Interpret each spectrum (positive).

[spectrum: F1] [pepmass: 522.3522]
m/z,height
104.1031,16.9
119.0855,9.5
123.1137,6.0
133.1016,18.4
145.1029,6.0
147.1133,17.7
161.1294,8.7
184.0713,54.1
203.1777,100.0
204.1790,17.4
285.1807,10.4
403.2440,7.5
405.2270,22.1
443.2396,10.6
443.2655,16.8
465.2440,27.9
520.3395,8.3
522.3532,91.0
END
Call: The ion is C26H53NO7P+. A better scan would help confirm this. Retention 6.1 min.

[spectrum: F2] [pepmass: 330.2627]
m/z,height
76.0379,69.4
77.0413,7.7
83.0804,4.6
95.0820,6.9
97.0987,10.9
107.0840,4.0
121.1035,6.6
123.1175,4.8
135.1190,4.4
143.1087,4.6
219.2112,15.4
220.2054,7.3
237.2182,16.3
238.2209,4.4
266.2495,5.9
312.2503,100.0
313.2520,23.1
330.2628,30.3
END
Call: The ion is C18H36NO4+. A better scan would help confirm this. Retention 6.1 min.

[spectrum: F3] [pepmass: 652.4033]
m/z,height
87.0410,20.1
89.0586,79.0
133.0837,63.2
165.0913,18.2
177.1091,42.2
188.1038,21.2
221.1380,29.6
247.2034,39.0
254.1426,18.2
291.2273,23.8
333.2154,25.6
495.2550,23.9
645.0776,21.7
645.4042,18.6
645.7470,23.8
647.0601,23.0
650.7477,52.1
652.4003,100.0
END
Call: Tentative composition C35H58NO10+. The call may need more than this one scan. Retention 6.2 min.

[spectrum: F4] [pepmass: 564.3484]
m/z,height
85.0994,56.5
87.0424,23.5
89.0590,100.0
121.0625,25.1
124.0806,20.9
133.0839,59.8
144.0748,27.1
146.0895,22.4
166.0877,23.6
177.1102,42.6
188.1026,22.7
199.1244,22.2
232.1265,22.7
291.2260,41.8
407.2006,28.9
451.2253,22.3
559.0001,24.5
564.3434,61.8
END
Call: Low-mass fragments fit 89.0590 C4H9O2+. Possible markers: 89.0590 (polyethylene glycol unit). Retention 6.2 min.

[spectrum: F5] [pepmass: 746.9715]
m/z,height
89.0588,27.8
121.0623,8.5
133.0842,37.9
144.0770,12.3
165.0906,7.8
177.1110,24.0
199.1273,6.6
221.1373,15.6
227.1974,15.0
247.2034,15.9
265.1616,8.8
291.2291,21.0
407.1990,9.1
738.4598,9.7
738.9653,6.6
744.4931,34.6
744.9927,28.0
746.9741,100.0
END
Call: Low-mass fragments fit 89.0588 C4H9O2+. Possible markers: 89.0588 (polyethylene glycol unit). Retention 6.2 min.

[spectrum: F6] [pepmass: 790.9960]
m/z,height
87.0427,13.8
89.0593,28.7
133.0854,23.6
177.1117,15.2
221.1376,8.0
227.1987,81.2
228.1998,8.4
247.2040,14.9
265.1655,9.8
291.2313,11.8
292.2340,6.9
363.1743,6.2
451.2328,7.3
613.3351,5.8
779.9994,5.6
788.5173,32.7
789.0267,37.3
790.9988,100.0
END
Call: Low-mass fragments fit 89.0593 C4H9O2+. Possible markers: 89.0593 (polyethylene glycol unit). Retention 6.2 min.

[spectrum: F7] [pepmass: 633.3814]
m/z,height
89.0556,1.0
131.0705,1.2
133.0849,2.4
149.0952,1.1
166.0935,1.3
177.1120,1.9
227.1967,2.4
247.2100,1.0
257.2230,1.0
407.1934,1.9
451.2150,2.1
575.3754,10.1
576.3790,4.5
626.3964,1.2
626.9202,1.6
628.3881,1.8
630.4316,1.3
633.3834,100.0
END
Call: [M+Na]+ of C30H58O12; a weak lead is CCCCCCCCCCCC(=O)OCCOCCOCCOCCOCCOCCOCCOCCOCC(=O)O or something close to it. This ion alone may not settle the call. Retention 6.3 min.
Peak assignments: 131.0705 C6H11O3+; 133.0849 C6H13O3+; 149.0952 C10H13O+; 177.1120 C8H17O4+; 633.3834 precursor

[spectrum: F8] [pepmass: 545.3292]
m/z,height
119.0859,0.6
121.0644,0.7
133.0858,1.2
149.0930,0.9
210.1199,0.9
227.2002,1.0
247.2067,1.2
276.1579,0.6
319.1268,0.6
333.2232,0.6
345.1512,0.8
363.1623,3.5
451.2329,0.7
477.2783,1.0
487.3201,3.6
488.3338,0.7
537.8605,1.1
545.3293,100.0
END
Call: [M+Na]+ of C26H50O10; a weak lead is polysorbate 20, CCCCCCCCCCCC(=O)OCCOCC(OCCO)C1OCC(OCCO)C1OCCO or something close to it. Retention 6.3 min.
Ranked candidates for C26H50O10 [M+Na]+: 67% polysorbate 20, CCCCCCCCCCCC(=O)OCCOCC(OCCO)C1OCC(OCCO)C1OCCO; 33% other
Peak assignments: 119.0859 C9H11+; 121.0644 C8H9O+; 133.0858 C6H13O3+; 149.0930 C8H14NaO+; 227.2002 C14H27O2+; 247.2067 C17H27O+; 345.1512 C14H26NaO8+; 487.3201 C24H48NaO8+ (loss of C2H2O2); 545.3293 precursor

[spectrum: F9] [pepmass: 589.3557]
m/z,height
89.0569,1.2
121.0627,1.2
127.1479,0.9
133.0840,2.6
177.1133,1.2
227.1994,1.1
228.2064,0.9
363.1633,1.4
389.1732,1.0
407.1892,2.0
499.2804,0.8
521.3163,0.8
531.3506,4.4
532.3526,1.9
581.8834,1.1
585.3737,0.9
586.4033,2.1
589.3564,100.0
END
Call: The ion is C28H54NaO11+. A better scan would help confirm this. Retention 6.3 min.

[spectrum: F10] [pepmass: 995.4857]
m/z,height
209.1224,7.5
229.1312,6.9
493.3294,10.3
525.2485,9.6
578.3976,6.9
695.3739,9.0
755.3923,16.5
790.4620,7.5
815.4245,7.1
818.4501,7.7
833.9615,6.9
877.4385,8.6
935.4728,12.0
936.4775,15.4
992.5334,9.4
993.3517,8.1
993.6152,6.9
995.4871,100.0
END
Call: Tentative composition C48H76NaO20+. A better scan would help confirm this. Retention 6.6 min.

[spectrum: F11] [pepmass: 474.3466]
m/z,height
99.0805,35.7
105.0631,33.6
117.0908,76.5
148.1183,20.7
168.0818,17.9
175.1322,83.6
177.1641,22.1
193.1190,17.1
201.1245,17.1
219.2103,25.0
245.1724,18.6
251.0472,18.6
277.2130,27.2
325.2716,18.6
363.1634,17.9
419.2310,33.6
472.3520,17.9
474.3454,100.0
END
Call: Low-mass fragments fit 99.0805 C6H11O+. Retention 6.6 min.

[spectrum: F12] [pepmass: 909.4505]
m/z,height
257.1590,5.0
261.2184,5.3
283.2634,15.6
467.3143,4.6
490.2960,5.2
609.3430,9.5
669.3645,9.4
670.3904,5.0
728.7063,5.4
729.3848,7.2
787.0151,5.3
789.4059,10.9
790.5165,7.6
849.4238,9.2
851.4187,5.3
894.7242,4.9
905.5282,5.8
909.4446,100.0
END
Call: Tentative composition C44H70NaO18+. A better scan would help confirm this. Retention 6.6 min.
Peak assignments: 261.2184 C16H30NaO+; 283.2634 C18H35O2+; 909.4446 precursor

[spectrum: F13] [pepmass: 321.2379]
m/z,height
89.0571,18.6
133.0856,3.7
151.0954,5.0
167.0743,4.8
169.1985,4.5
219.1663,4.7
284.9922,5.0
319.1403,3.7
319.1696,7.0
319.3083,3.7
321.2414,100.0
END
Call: Tentative composition C18H34NaO3+. A better scan would help confirm this. Retention 6.7 min.

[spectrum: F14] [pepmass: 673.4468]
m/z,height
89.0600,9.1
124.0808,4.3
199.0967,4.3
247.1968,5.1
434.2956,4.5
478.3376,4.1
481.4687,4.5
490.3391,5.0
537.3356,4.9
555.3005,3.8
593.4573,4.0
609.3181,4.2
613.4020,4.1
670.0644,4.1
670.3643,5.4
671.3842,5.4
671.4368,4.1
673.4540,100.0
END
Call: Tentative composition C36H65O11+. A better scan would help confirm this. Retention 6.7 min.

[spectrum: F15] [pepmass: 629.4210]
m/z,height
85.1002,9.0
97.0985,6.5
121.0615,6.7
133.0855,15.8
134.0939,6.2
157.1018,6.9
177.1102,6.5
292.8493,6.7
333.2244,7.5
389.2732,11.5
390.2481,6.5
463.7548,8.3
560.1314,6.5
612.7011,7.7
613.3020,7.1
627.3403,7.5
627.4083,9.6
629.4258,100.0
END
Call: Tentative composition C34H61O10+. A better scan would help confirm this. Retention 6.8 min.

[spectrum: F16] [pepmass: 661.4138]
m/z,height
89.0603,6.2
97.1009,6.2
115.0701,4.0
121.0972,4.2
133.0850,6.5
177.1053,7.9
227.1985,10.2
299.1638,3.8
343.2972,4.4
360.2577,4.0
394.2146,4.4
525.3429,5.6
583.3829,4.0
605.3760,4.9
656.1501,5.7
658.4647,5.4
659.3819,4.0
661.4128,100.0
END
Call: Tentative composition C34H61O12+. A better scan would help confirm this. Retention 6.8 min.

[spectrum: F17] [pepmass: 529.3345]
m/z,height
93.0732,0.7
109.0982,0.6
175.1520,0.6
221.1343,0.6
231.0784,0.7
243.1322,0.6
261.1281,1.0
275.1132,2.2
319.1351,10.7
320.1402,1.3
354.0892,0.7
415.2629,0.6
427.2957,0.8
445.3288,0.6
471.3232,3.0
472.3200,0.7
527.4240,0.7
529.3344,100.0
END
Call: Likely formula C26H50O9 ([M+Na]+, ion C26H50NaO9+). This ion alone may not settle the call. Retention 6.9 min.
Peak assignments: 275.1132 C12H19O7+; 319.1351 C12H24NaO8+; 529.3344 precursor

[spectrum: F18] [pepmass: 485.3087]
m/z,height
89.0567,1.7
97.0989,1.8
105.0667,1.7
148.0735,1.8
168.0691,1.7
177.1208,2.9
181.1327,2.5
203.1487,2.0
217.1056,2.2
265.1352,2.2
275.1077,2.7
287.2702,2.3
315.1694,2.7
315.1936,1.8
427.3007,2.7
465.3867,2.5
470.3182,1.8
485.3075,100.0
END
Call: Tentative composition C24H46NaO8+. A better scan would help confirm this. Retention 7.0 min.

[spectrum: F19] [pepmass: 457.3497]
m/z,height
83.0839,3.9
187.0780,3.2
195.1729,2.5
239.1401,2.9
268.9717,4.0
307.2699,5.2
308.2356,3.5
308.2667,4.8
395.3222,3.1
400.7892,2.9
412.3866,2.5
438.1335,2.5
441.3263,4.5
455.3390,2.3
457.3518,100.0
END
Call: Tentative composition C26H49O6+. A better scan would help confirm this. Retention 7.3 min.

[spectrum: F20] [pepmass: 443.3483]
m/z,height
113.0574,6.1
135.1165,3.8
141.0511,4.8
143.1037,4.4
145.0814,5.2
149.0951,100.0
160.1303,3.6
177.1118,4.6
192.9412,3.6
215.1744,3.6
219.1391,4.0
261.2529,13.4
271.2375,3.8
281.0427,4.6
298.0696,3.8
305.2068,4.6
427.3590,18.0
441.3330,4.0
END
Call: Tentative formulas, best first: C24H47N2O5+ (score 0.29, explains 57%). Retention 7.5 min.

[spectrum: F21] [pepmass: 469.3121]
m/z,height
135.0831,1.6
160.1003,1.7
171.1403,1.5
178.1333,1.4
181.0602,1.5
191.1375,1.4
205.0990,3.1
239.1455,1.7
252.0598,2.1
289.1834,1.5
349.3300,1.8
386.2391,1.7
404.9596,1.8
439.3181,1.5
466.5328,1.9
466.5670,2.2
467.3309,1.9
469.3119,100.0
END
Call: Tentative composition C24H46NaO7+. This ion alone may not settle the call. Retention 7.5 min.

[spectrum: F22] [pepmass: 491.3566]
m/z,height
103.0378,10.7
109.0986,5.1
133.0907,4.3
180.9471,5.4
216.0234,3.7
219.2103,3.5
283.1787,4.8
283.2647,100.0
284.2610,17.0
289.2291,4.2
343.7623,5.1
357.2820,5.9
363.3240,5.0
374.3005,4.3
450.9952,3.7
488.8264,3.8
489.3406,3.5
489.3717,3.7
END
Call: The ion is C26H51O8+. A better scan would help confirm this. Retention 7.5 min.

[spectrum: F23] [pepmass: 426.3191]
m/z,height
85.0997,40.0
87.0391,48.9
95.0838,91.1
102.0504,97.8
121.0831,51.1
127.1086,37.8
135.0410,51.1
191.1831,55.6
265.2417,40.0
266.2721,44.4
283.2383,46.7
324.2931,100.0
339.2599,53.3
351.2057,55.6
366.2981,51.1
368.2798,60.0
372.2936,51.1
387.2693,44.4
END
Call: Tentative composition C24H44NO5+. A better scan would help confirm this. Retention 7.5 min.

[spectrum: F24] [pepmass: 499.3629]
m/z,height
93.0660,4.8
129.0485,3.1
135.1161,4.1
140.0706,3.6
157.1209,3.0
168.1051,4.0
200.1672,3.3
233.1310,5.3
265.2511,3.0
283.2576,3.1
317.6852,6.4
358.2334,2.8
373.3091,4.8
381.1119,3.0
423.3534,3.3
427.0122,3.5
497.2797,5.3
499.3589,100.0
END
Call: Tentative composition C26H52NaO7+. This ion alone may not settle the call. Retention 7.6 min.

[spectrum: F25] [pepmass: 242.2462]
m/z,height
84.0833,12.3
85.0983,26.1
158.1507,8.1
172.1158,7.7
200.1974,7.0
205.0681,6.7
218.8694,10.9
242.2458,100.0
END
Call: The ion is C15H32NO+. A better scan would help confirm this. Retention 7.6 min.

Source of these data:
Source: Homo sapiens
Instrument: maXis
Study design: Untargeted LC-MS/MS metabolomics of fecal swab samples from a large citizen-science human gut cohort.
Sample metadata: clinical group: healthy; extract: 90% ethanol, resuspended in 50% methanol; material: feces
Title: AmericanGut3K dataset
Keywords: Fecal
